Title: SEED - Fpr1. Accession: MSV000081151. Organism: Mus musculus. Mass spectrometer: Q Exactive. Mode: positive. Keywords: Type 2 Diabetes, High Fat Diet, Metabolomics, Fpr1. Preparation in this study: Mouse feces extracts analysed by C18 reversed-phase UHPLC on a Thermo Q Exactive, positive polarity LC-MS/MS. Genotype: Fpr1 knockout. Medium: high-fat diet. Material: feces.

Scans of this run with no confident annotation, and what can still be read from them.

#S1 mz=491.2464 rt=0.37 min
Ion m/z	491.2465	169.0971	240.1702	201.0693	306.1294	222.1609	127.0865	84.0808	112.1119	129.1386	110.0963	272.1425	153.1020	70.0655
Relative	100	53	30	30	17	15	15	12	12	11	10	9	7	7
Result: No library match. No confident formula. By mass alone: 169.0971 C8H13N2O2+, 153.1020 C8H13N2O+, 129.1386 C7H17N2+, 127.0865 C6H11N2O+, 112.1119 C7H14N+, 110.0963 C7H12N+, 84.0808 C5H10N+, 70.0655 C4H8N+.

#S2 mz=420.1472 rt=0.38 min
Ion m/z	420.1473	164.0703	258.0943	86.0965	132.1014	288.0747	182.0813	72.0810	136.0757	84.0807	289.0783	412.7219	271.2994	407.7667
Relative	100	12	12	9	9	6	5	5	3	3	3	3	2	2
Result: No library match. No confident formula. Precursor loses C6H10O5 to 258.0943. By mass alone: 136.0757 C8H10NO+, 86.0965 C5H12N+, 84.0807 C5H10N+, 72.0810 C4H10N+.

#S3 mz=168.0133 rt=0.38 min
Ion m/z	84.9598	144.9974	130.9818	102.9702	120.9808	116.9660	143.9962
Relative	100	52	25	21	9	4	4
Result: Reads as inorganic or metal-containing ion.

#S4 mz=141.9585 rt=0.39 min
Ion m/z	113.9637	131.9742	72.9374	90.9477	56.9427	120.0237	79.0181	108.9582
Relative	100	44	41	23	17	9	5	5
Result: Reads as inorganic or metal-containing ion.

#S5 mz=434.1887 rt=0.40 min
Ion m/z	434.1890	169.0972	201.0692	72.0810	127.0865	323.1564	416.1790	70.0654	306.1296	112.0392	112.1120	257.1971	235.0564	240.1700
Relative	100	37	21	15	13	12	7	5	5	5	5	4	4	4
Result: C17H32N5O4S2+; most likely C17H31N5O4S2 as [M+H]+. No structure assigned.
Assigned peaks: 434.1890 precursor; 416.1790 C17H30N5O3S2+ (H2O lost); 323.1564 C12H27N4O2S2+; 306.1296 C12H24N3O2S2+; 257.1971 C12H25N4O2+; 240.1700 C12H22N3O2+; 235.0564 C8H15N2O2S2+; 169.0972 C8H13N2O2+; 127.0865 C6H11N2O+; 112.1120 C7H14N+; 112.0392 C5H6NO2+; 72.0810 C4H10N+; 70.0654 C4H8N+

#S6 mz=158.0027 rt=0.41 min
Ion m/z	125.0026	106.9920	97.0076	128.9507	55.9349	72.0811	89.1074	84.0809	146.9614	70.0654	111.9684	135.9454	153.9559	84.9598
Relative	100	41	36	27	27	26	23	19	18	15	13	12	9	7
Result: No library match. No confident formula.

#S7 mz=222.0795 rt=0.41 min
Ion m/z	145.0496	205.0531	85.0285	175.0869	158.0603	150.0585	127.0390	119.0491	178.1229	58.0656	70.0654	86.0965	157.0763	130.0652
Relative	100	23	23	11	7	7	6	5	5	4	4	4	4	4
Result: Ion formula C8H16NO4S+; adduct and structure open. A better scan would help confirm this.
Assigned peaks: 205.0531 C8H13O4S+ (NH3 lost); 150.0585 C5H12NO2S+ (C3H4O2 lost); 145.0496 C6H9O4+ (C2H7NS lost); 127.0390 C6H7O3+ (C2H9NOS lost); 119.0491 C8H7O+; 85.0285 C4H5O2+

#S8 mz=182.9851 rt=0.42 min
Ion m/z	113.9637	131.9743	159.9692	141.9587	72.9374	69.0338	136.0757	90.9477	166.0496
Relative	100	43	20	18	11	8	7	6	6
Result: Reads as inorganic or metal-containing ion.

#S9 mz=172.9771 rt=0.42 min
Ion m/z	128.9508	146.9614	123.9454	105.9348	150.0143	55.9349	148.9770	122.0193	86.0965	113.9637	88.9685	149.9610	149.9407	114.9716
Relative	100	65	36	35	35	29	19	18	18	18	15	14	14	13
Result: Reads as inorganic or metal-containing ion.

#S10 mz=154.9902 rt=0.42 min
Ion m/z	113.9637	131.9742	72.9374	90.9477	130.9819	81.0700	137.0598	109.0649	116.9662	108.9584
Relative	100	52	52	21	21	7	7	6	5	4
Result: Reads as inorganic or metal-containing ion.

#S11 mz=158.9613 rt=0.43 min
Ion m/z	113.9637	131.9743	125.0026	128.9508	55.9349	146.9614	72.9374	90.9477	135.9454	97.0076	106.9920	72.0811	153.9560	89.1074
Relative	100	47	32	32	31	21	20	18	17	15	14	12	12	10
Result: Reads as inorganic or metal-containing ion.

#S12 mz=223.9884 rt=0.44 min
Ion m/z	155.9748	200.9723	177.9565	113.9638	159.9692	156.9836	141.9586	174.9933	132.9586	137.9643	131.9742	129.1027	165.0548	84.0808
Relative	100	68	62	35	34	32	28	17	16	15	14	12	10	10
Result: Reads as inorganic or metal-containing ion.

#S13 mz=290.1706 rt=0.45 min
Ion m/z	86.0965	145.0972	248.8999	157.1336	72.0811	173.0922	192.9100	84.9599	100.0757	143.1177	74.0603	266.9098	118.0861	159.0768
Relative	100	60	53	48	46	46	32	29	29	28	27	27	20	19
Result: C12H24N3O5+; most likely C12H23N3O5 as [M+H]+. No structure assigned.
Chance of each structure for C12H23N3O5 [M+H]+: Thr-Ala-Val, CC(NC(=O)C(N)C(C)O)C(=O)NC(C(=O)O)C(C)C (15%); Leu-Ala-Ser, CC(C)CC(N)C(=O)NC(C)C(=O)NC(CO)C(=O)O (5%); Ile-Ala-Ser, CCC(C)C(N)C(=O)NC(C)C(=O)NC(CO)C(=O)O (3%); CC(C)C(NC(=O)C(C)(C)NC(=O)C(N)CO)C(=O)O (in silico) (3%); not listed (74%)
Assigned peaks: 173.0922 C7H13N2O3+; 159.0768 C6H11N2O3+; 157.1336 C8H17N2O+; 145.0972 C6H13N2O2+; 143.1177 C7H15N2O+; 118.0861 C5H12NO2+; 100.0757 C5H10NO+; 86.0965 C5H12N+; 74.0603 C3H8NO+; 72.0811 C4H10N+

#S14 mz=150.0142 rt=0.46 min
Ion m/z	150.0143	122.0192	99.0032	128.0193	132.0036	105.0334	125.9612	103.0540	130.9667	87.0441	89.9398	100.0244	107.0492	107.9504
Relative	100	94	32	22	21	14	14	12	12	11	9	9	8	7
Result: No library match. No confident formula. Precursor loses H2O to 132.0036, CO to 122.0192.

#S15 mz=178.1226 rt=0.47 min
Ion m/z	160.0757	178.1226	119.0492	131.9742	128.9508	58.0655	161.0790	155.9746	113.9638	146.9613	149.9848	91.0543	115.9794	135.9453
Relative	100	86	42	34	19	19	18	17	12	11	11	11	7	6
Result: Best ion formula, uncertain: C11H16NO+. Some main peaks are unassigned, so the spectrum may be mixed.

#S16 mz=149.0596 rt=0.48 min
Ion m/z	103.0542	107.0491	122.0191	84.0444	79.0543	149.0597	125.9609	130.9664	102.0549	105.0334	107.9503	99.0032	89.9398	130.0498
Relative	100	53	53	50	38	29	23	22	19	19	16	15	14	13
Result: C9H9O2+; most likely C9H8O2 as [M+H]+. No structure assigned.

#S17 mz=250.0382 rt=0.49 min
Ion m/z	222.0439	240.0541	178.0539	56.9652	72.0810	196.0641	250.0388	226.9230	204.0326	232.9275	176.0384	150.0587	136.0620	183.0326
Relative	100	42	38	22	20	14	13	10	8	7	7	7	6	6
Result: Likely calcium adduct ion: CaC10H12NO4+. A better scan would help confirm this.

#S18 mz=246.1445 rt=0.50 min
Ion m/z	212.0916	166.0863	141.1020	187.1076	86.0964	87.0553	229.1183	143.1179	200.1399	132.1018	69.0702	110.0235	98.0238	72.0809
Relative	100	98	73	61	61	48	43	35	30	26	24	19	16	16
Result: C10H20N3O4+; most likely C10H19N3O4 as [M+H]+. No structure assigned.
Chance of each structure for C10H19N3O4 [M+H]+: Asparaginyl-Isoleucine, CCC(C)C(NC(=O)C(N)CC(N)=O)C(=O)O (18%); Asn-Leu, CC(C)CC(NC(=O)C(N)CC(N)=O)C(=O)O (4%); not listed (78%)
Assigned peaks: 229.1183 C10H17N2O4+ (NH3 lost); 200.1399 C9H18N3O2+ (CH2O2 lost); 187.1076 C8H15N2O3+ (C2H5NO lost); 166.0863 C9H12NO2+ (CH8N2O2 lost); 143.1179 C7H15N2O+; 141.1020 C7H13N2O+; 132.1018 C6H14NO2+; 110.0235 C5H4NO2+; 98.0238 C4H4NO2+; 87.0553 C3H7N2O+; 86.0964 C5H12N+; 72.0809 C4H10N+; 69.0702 C5H9+

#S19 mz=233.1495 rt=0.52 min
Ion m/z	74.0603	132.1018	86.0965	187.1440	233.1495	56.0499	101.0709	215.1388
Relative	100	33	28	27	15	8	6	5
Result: C10H21N2O4+; most likely C10H20N2O4 as [M+H]+. No structure assigned. Likely class: Carboxylic acids and derivatives.
Chance of each structure for C10H20N2O4 [M+H]+: Threonylleucine, CC(C)CC(NC(=O)C(N)C(C)O)C(=O)O (30%); Thr-Ile, CCC(C)C(NC(=O)C(N)C(C)O)C(=O)O (10%); not listed (60%)
Assigned peaks: 233.1495 precursor; 215.1388 C10H19N2O3+ (H2O lost); 187.1440 C9H19N2O2+ (CH2O2 lost); 132.1018 C6H14NO2+; 101.0709 C4H9N2O+; 86.0965 C5H12N+; 74.0603 C3H8NO+; 56.0499 C3H6N+

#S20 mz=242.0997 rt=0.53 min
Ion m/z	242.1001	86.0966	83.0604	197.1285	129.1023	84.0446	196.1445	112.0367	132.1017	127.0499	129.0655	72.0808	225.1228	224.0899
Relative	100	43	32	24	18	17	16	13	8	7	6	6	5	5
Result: [M+Na]+ of C9H17NO5, probably pantothenic acid, CC(C)(CO)C(O)C(=O)NCCC(=O)O.

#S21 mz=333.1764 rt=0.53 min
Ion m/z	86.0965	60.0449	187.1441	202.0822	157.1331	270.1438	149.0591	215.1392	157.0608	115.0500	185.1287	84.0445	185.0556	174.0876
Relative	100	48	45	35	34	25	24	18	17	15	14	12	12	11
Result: [M+H]+ of C13H24N4O6; a weak lead is Leu-Asn-Ser, CC(C)CC(N)C(=O)NC(CC(N)=O)C(=O)NC(CO)C(=O)O or something close to it.
Assigned peaks: 270.1438 C12H20N3O4+ (CH5NO2 lost); 215.1392 C10H19N2O3+; 202.0822 C7H12N3O4+; 187.1441 C9H19N2O2+; 185.1287 C9H17N2O2+; 185.0556 C7H9N2O4+; 174.0876 C6H12N3O3+; 157.1331 C8H17N2O+; 157.0608 C6H9N2O3+; 149.0591 C9H9O2+; 115.0500 C4H7N2O2+; 86.0965 C5H12N+; 84.0445 C4H6NO+; 60.0449 C2H6NO+

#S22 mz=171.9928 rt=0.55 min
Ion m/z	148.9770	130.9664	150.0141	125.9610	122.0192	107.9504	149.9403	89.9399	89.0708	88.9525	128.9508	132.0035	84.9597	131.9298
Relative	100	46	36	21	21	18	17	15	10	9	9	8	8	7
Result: Reads as inorganic or metal-containing ion.

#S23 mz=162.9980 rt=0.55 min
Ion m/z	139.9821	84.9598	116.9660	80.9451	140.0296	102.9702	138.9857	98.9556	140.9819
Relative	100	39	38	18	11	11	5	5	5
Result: Reads as inorganic or metal-containing ion. A better scan would help confirm this.

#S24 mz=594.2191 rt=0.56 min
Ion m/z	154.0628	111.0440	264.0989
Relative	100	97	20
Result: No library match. Formula candidates: C28H36NO13+ 0.36. By mass alone: 111.0440 C6H7O2+.

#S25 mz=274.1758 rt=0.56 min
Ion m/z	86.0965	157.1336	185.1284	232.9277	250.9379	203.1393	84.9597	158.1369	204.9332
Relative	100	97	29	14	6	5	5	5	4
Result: C12H24N3O4+; most likely C12H23N3O4 as [M+H]+. No structure assigned.
Chance of each structure for C12H23N3O4 [M+H]+: Leu-Ala-Ala, CC(C)CC(N)C(=O)NC(C)C(=O)NC(C)C(=O)O (27%); Ile-Ala-Ala, CCC(C)C(N)C(=O)NC(C)C(=O)NC(C)C(=O)O (11%); Ala-Ile-Ala, CCC(C)C(NC(=O)C(C)N)C(=O)NC(C)C(=O)O (6%); Ala-Leu-Ala, CC(C)CC(NC(=O)C(C)N)C(=O)NC(C)C(=O)O (4%); not listed (52%)
Assigned peaks: 203.1393 C9H19N2O3+ (C3H5NO lost); 185.1284 C9H17N2O2+ (C3H7NO2 lost); 157.1336 C8H17N2O+; 86.0965 C5H12N+

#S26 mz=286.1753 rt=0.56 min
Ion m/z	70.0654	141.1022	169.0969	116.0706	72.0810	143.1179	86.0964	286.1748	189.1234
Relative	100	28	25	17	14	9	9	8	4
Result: [M+H]+ of C13H23N3O4; a weak lead is Ala-Pro-Val, CC(N)C(=O)N1CCCC1C(=O)NC(C(=O)O)C(C)C or something close to it.
Chance of each structure for C13H23N3O4 [M+H]+: Ala-Pro-Val, CC(N)C(=O)N1CCCC1C(=O)NC(C(=O)O)C(C)C (62%); not listed (38%)
Assigned peaks: 286.1748 precursor; 189.1234 C8H17N2O3+ (C5H7NO lost); 169.0969 C8H13N2O2+; 143.1179 C7H15N2O+; 141.1022 C7H13N2O+; 116.0706 C5H10NO2+; 86.0964 C5H12N+; 72.0810 C4H10N+; 70.0654 C4H8N+

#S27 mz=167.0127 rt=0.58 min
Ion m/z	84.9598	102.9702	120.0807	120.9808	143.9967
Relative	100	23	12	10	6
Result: Likely calcium adduct ion: CaC5H7N2O2+.

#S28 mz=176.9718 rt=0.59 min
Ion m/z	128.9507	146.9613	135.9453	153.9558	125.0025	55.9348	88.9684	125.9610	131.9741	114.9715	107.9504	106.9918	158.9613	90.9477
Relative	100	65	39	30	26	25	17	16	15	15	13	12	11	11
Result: Reads as inorganic or metal-containing ion.

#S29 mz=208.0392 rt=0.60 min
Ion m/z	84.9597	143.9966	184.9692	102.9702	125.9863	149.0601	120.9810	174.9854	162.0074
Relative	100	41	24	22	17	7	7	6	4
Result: Likely calcium adduct ion: CaC7H10N3O2+.
